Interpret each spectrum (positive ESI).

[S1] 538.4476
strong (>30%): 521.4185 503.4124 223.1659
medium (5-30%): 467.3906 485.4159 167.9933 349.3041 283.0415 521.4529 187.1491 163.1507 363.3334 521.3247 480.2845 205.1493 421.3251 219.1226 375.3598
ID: Tentative composition C32H60NO5+. tR 3.0 min.

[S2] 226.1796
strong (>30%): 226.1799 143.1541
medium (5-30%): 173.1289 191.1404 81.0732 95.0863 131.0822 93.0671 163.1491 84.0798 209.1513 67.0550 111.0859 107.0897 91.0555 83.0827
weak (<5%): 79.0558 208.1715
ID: Ion formula C13H24NO2+; adduct and structure open. A better scan would help confirm this. tR 3.0 min.

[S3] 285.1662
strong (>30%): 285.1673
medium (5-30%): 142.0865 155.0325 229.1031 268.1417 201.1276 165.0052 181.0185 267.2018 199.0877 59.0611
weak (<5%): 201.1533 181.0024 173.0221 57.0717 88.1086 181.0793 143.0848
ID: Precursor loses C4H8 to 229.1031. Small ions: 143.0848 C11H11+, 59.0611 C2H7N2+. tR 3.0 min.

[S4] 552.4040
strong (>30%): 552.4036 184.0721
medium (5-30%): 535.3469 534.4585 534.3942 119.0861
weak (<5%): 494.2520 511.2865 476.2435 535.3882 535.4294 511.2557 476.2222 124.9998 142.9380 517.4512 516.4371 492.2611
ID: Likely formula C28H58NO7P ([M+H]+, ion C28H59NO7P+). A better scan would help confirm this. tR 3.0 min.
Peaks:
- 552.4036: precursor
- 184.0721: C5H15NO4P+
- 124.9998: C2H6O4P+
- 119.0861: C9H11+

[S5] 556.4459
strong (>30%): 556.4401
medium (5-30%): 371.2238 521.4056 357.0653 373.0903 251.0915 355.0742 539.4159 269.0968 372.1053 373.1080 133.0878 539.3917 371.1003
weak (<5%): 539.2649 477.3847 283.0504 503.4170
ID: Tentative composition C28H62NO9+. A better scan would help confirm this. tR 3.1 min.

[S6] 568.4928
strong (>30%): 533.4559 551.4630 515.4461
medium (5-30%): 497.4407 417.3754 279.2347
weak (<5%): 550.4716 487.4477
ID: Tentative composition C34H66NO5+. tR 3.1 min.
Peaks:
- 551.4630: C34H63O5+ loss of NH3
- 533.4559: C34H61O4+ loss of H2O + NH3
- 515.4461: C34H59O3+ loss of 2 H2O + NH3
- 487.4477: C33H59O2+ loss of CH7NO3

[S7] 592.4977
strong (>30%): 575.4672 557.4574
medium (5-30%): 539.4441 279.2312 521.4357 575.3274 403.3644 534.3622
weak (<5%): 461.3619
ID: Likely formula C36H62O5 ([M+NH4]+, ion C36H66NO5+). tR 3.1 min.
Peaks:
- 575.4672: C36H63O5+ loss of NH3
- 557.4574: C36H61O4+ loss of H2O + NH3
- 539.4441: C36H59O3+ loss of 2 H2O + NH3
- 521.4357: C36H57O2+ loss of H9NO3
- 461.3619: C29H49O4+
- 279.2312: C18H31O2+

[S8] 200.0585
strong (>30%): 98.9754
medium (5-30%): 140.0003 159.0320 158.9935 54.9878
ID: Likely calcium adduct ion: CaC7H14NO3+. tR 3.1 min.

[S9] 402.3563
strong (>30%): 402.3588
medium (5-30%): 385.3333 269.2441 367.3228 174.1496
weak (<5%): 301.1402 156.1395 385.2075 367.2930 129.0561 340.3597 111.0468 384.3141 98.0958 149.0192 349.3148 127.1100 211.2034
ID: Small ions: 98.0958 C6H12N+. tR 3.1 min.

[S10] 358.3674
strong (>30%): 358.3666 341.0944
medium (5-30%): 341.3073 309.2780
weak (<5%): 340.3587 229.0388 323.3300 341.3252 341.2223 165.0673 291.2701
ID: Tentative composition C22H48NO2+. This spectrum alone may not be enough to confirm it. tR 3.1 min.

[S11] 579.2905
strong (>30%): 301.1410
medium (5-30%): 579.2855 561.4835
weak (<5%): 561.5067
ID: Tentative composition C32H44NaO8+. A better scan would help confirm this. tR 3.2 min.
Peaks:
- 579.2855: precursor
- 301.1410: C16H22NaO4+

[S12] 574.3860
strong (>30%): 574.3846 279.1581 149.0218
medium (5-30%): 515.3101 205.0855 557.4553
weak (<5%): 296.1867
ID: Likely formula C28H58NO7P ([M+Na]+, ion C28H58NNaO7P+). Likely class: Glycerophospholipids. tR 3.2 min.
Peaks:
- 574.3846: precursor
- 515.3101: C25H49NaO7P+ loss of C3H9N
- 279.1581: C16H23O4+
- 205.0855: C12H13O3+

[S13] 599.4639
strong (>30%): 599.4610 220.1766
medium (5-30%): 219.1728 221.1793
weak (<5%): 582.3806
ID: Tentative composition C36H64NaO5+. This ion alone may not settle the call. tR 3.3 min.

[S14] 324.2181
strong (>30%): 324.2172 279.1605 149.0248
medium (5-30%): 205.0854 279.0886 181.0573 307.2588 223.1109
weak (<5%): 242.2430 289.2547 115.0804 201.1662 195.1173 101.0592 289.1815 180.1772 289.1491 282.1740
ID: Tentative composition C18H30NO4+. A better scan would help confirm this. tR 3.3 min.

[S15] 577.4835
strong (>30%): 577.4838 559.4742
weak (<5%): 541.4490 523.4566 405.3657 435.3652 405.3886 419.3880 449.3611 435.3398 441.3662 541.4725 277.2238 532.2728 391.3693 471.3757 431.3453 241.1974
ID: Tentative composition C36H65O5+. A better scan would help confirm this. tR 3.3 min.

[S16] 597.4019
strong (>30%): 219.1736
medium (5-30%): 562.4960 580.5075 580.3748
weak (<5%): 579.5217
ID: Candidate ion formulas, none certain: C34H53N4O5+, score 0.36. tR 3.3 min.

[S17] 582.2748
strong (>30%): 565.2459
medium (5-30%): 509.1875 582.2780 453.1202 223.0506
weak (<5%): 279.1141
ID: Tentative composition C29H46NO7P2+. tR 3.4 min.
Peaks:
- 582.2780: precursor
- 565.2459: C29H43O7P2+ loss of NH3
- 453.1202: C21H27O7P2+
- 279.1141: C15H20O3P+
- 223.0506: C11H12O3P+

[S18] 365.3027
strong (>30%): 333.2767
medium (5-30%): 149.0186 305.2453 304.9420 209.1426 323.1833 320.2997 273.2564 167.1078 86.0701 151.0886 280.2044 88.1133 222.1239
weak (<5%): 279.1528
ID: Tentatively the lipid MG O-18:1 (C21H42O3, [M+Na]+). This ion alone may not settle the call. tR 3.4 min.
Peaks:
- 333.2767: C20H38NaO2+ loss of CH4O
- 305.2453: C18H34NaO2+ loss of C3H8O
- 273.2564: C20H33+ loss of CH9NaO3

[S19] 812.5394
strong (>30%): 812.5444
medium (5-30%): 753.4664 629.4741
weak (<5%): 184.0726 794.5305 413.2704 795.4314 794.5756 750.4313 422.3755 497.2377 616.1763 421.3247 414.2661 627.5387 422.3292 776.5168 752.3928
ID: Tentative composition C42H80NNaO10P+. Likely class: Glycerophospholipids. This ion alone may not settle the call. tR 3.5 min.
Peaks:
- 812.5444: precursor
- 794.5305: C42H78NNaO9P+ loss of H2O
- 753.4664: C39H71NaO10P+ loss of C3H9N

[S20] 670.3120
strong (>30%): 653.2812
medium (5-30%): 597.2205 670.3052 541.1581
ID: Precursor loses NH3 to 653.2812. Candidate ion formulas, none certain: C25H52NO19+, score 0.10. tR 3.7 min.

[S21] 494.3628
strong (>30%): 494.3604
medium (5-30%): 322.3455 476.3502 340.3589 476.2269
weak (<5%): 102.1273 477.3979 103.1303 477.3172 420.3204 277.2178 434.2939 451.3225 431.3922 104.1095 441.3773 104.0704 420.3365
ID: Likely the lipid LPE O-20:1 (C25H52NO6P, [M+H]+). tR 3.8 min.
Peaks:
- 494.3604: precursor
- 476.3502: C25H51NO5P+ loss of H2O
- 322.3455: C22H44N+
- 104.0704: C4H10NO2+
- 102.1273: C6H16N+

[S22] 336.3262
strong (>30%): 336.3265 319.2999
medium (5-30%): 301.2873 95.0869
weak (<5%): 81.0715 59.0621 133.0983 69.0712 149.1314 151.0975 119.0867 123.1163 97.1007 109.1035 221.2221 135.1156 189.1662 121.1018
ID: Ion formula C22H42NO+; adduct and structure open. A better scan would help confirm this. tR 3.8 min.
Peaks:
- 336.3265: precursor
- 319.2999: C22H39O+ loss of NH3
- 301.2873: C22H37+ loss of H2O + NH3
- 149.1314: C11H17+
- 135.1156: C10H15+
- 123.1163: C9H15+
- 121.1018: C9H13+
- 97.1007: C7H13+

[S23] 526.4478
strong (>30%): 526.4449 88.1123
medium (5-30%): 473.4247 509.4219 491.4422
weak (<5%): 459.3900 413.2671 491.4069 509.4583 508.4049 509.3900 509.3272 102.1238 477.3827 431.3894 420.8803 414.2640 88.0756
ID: Precursor loses NH3 to 509.4219. Candidate ion formulas, none certain: C31H60NO5+, score 0.67. If C31H60NO5+: fragment formulas: 509.4219 C31H57O5+, 491.4069 C31H55O4+, 431.3894 C29H51O2+. tR 4.0 min.

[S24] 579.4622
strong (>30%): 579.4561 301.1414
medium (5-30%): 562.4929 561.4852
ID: Candidate ion formulas, none certain: C35H63O6+, score 0.30. tR 4.1 min.

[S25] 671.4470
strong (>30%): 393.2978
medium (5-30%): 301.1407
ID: Tentative composition C38H64NaO8+. tR 4.1 min.
Peaks:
- 301.1407: C16H22NaO4+

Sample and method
Run type: pooled QC
Method: QTOF positive mode
Title: Metabolomics Workbench ST000684 - GNPS - Effect of fatty acids on macrophage (wild type versus knockout) lipid levels
